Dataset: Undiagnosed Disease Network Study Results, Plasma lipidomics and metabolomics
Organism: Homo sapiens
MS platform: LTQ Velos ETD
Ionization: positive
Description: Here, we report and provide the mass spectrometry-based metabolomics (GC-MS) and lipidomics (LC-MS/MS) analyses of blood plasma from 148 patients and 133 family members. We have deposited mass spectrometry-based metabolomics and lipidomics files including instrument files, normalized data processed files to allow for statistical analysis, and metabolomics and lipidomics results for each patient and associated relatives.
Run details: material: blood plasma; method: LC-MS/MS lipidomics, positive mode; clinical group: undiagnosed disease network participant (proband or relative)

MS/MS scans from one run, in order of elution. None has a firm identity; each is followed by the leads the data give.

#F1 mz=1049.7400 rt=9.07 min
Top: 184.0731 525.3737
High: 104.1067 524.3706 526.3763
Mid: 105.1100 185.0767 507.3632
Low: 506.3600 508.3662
Ion formula probably C52H109N2O14P2+. The selected precursor is its M+2 isotope peak.

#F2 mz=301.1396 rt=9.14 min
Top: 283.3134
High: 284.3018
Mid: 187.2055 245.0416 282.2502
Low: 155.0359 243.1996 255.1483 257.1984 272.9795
Ion formula probably C16H22NaO4+. A better scan would help confirm this.

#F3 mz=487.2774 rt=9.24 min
Top: 487.2783 [precursor]
Mid: 146.9814 [C2H5NaO4P+] 341.3041 [C21H41O3+]
Low: 95.0851 176.9909 363.2883 375.1704 443.2519 [C21H41NaO6P+ (loss of C2H4O)] 443.3152 469.4022
Ion C23H45NaO7P+, likely [M+Na]+ of C23H45O7P; structure open. Confidence 0.90.
Candidates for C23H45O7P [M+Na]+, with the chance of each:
- CCCCCCCCCCCCCCCCCC(=O)OCC(O)COP1(=O)OCCO1 (in silico) (19%)
- other (81%)

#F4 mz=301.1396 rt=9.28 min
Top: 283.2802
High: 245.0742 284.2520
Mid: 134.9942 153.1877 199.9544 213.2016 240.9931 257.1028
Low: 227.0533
Ion formula probably C16H22NaO4+. A better scan would help confirm this.

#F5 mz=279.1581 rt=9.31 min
Top: 149.0229 [C8H5O3+]
Low: 95.0852 [C7H11+] 109.1006 123.1164 137.1326
Tentatively Dibutyl phthalate, CCCCOC(=O)c1ccccc1C(=O)OCCCC or a related isomer (C16H22O4, [M+H]+). Class: Benzene and substituted derivatives. Confidence 0.52.
Candidates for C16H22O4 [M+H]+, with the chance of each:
- Dibutyl phthalate, CCCCOC(=O)c1ccccc1C(=O)OCCCC (52%)
- Diisobutyl phthalate, CC(C)COC(=O)c1ccccc1C(=O)OCC(C)C (7%)
- MEHP, CCCCC(CC)COC(=O)c1ccccc1C(=O)O (5%)
- other (36%)

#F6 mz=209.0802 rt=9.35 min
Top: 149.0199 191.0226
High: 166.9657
Ion formula probably C11H13O4+. A better scan would help confirm this. Some main peaks are unassigned, so the spectrum may be mixed.

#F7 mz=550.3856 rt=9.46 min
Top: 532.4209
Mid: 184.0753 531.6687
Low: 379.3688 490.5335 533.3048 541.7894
Ion formula probably C28H57NO7P+. Some main peaks are unassigned, so the spectrum may be mixed.

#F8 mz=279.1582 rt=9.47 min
Top: 149.0229 [C8H5O3+]
Low: 95.0849 109.1009 123.1152 137.1320
Tentatively Dibutyl phthalate, CCCCOC(=O)c1ccccc1C(=O)OCCCC or a related isomer (C16H22O4, [M+H]+). Confidence 0.52.
Candidates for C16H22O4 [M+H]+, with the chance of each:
- Dibutyl phthalate, CCCCOC(=O)c1ccccc1C(=O)OCCCC (52%)
- Diisobutyl phthalate, CC(C)COC(=O)c1ccccc1C(=O)OCC(C)C (7%)
- MEHP, CCCCC(CC)COC(=O)c1ccccc1C(=O)O (5%)
- other (36%)

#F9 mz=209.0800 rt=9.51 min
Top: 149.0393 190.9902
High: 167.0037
Reads as siloxane background ion. Confidence 0.95.

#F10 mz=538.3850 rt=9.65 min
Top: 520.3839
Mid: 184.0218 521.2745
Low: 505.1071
Composition C27H57NO7P+; not identified further. A better scan would help confirm this. Some main peaks are unassigned, so the spectrum may be mixed.

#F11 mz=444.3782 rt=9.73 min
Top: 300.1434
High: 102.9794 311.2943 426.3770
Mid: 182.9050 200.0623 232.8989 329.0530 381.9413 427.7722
Ion formula probably C24H50N3O4+. A better scan would help confirm this.

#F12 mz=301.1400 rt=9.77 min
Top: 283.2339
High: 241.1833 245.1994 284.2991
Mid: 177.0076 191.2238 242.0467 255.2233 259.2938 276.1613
Ion formula probably C16H22NaO4+. A better scan would help confirm this.

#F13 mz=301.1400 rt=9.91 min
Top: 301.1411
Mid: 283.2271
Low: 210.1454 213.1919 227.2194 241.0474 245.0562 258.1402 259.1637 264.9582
Ion formula probably C16H22NaO4+. A better scan would help confirm this.

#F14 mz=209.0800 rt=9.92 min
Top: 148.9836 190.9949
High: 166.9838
Ion formula probably C11H13O4+. Some main peaks are unassigned, so the spectrum may be mixed.

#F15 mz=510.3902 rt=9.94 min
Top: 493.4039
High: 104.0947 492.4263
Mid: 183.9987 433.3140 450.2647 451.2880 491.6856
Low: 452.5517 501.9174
Ion formula probably C26H57NO6P+. A better scan would help confirm this. Some main peaks are unassigned, so the spectrum may be mixed.
